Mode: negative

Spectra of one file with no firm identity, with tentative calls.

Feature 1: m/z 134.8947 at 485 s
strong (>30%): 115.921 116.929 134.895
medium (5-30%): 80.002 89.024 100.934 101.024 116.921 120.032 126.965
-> Reads as inorganic or metal-containing ion.

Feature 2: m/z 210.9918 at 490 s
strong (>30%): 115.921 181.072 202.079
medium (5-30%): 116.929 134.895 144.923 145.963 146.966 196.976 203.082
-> Ion formula C5H7O7S-; adduct and structure open. This scan alone may not settle the call. Much of the strong signal is not assigned to this ion.

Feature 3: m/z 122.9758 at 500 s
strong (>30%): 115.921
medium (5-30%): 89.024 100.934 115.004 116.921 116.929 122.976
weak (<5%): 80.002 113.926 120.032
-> Ion formula C2H3O4S-; adduct and structure open. This scan alone may not settle the call. Much of the strong signal is not assigned to this ion.

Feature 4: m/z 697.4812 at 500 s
strong (>30%): 78.959 [O3P-] 152.996 [C3H6O5P-] 279.233 [C18H31O2-] 281.248 [C18H33O2-] 697.480 [C39H70O8P- (precursor)]
-> Likely formula C39H71O8P ([M-H]-, ion C39H70O8P-).

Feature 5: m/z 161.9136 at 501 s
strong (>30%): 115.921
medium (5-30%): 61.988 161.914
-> Reads as inorganic or metal-containing ion. This scan alone may not settle the call.

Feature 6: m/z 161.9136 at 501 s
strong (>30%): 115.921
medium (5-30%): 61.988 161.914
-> Reads as inorganic or metal-containing ion. This scan alone may not settle the call.

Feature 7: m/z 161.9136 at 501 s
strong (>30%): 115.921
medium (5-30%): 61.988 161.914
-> Reads as inorganic or metal-containing ion. This scan alone may not settle the call.

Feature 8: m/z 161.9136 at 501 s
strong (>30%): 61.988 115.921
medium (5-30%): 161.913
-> Reads as inorganic or metal-containing ion. This scan alone may not settle the call.

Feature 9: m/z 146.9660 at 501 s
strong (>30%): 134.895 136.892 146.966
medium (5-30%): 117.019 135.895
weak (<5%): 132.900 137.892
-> Reads as inorganic or metal-containing ion.

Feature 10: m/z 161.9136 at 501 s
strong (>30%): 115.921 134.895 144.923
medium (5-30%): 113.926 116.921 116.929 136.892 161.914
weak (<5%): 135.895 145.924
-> Reads as inorganic or metal-containing ion.

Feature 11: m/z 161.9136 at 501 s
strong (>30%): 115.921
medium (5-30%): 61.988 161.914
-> Reads as inorganic or metal-containing ion. This scan alone may not settle the call.

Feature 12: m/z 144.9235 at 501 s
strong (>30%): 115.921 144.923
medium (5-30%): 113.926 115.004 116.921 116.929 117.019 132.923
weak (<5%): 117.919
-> Reads as inorganic or metal-containing ion.

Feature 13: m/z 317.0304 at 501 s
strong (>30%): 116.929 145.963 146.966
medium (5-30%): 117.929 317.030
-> Reads as inorganic or metal-containing ion.

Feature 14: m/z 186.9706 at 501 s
strong (>30%): 95.014 [C5H3O2- loss of CO3S] 186.971 [C6H3O5S- (precursor)]
medium (5-30%): 61.988
-> Ion formula probably C6H3O5S-.

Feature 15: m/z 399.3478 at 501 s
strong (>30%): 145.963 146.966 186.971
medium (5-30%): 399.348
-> Ion formula probably C24H47O4-. Much of the strong signal is not assigned to this ion.

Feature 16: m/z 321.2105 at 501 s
strong (>30%): 321.211 [C16H33O4S- (precursor)]
medium (5-30%): 96.960 [HO4S-]
weak (<5%): 202.079
-> Likely formula C16H34O4S ([M-H]-, ion C16H33O4S-).

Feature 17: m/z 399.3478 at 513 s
strong (>30%): 399.348 [C24H47O4- (precursor)]
medium (5-30%): 72.993 [C2HO3-]
weak (<5%): 202.079
-> Ion formula C24H47O4-; adduct and structure open. Likely class: Fatty Acyls. This scan alone may not settle the call.

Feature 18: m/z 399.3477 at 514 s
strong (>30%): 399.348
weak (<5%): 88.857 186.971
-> Ion formula C24H47O4-; adduct and structure open. This scan alone may not settle the call.

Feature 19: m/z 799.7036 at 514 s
strong (>30%): 399.348 [C24H47O4-]
medium (5-30%): 202.079
-> Ion formula C48H95O8-; adduct and structure open. Another ion of the same compound would help confirm this.

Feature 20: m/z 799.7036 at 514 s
strong (>30%): 399.348 [C24H47O4-]
medium (5-30%): 202.079
-> Ion formula C48H95O8-; adduct and structure open. Another ion of the same compound would help confirm this.

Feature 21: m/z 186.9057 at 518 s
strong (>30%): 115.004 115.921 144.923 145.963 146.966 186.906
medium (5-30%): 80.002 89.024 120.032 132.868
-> Reads as inorganic or metal-containing ion.

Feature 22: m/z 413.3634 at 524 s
strong (>30%): 413.363 [C25H49O4- (precursor)]
medium (5-30%): 72.993 [C2HO3-] 202.079
-> Ion formula probably C25H49O4-.

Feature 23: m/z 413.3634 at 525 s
strong (>30%): 413.364 [C25H49O4- (precursor)]
medium (5-30%): 72.993 [C2HO3-]
weak (<5%): 202.079
-> Ion formula probably C25H49O4-.

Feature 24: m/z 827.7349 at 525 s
strong (>30%): 413.364 [C25H49O4-]
medium (5-30%): 414.367
-> Ion formula C50H99O8-; adduct and structure open. Another ion of the same compound would help confirm this.

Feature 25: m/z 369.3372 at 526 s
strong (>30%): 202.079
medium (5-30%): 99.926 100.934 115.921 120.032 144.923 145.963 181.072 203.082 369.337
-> Ion formula C23H45O3-; adduct and structure open. This scan alone may not settle the call.

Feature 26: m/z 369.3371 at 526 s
strong (>30%): 369.337 [C23H45O3- (precursor)]
medium (5-30%): 323.332 [C22H43O- loss of CH2O2]
weak (<5%): 202.079
-> Ion formula C23H45O3-; adduct and structure open.

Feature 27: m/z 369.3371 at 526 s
strong (>30%): 369.337 [C23H45O3- (precursor)]
medium (5-30%): 323.332 [C22H43O- loss of CH2O2]
weak (<5%): 202.079
-> Ion formula C23H45O3-; adduct and structure open. Likely class: Fatty Acyls.

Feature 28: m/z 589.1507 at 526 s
strong (>30%): 436.095 [C27H16O6-•] 520.080 [C30H16O9-•]
medium (5-30%): 392.105 [C26H16O4-•] 420.099 492.085 [C29H16O8-•]
-> Likely formula C35H26O9 ([M-H]-, ion C35H25O9-).

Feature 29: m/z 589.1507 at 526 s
strong (>30%): 436.095 [C27H16O6-•] 520.080 [C30H16O9-•]
-> Ion formula probably C35H25O9-. This scan alone may not settle the call.

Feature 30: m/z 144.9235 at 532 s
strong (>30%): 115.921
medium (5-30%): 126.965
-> Reads as inorganic or metal-containing ion.

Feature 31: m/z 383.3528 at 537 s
strong (>30%): 383.353 [C24H47O3- (precursor)]
medium (5-30%): 337.348 [C23H45O- loss of CH2O2]
weak (<5%): 202.079
-> Ion formula C24H47O3-; adduct and structure open. This scan alone may not settle the call.

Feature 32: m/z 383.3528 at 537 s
strong (>30%): 383.353 [C24H47O3- (precursor)]
medium (5-30%): 202.079 337.348 [C23H45O- loss of CH2O2]
-> Ion formula C24H47O3-; adduct and structure open. This scan alone may not settle the call.

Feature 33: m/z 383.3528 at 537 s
strong (>30%): 337.348 [C23H45O- loss of CH2O2] 383.353 [C24H47O3- (precursor)]
medium (5-30%): 202.079
-> Ion formula C24H47O3-; adduct and structure open. Likely class: Fatty Acyls. This scan alone may not settle the call.

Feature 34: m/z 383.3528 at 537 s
strong (>30%): 383.353 [C24H47O3- (precursor)]
medium (5-30%): 337.348 [C23H45O- loss of CH2O2]
weak (<5%): 202.079
-> Ion formula C24H47O3-; adduct and structure open. Likely class: Fatty Acyls. This scan alone may not settle the call.
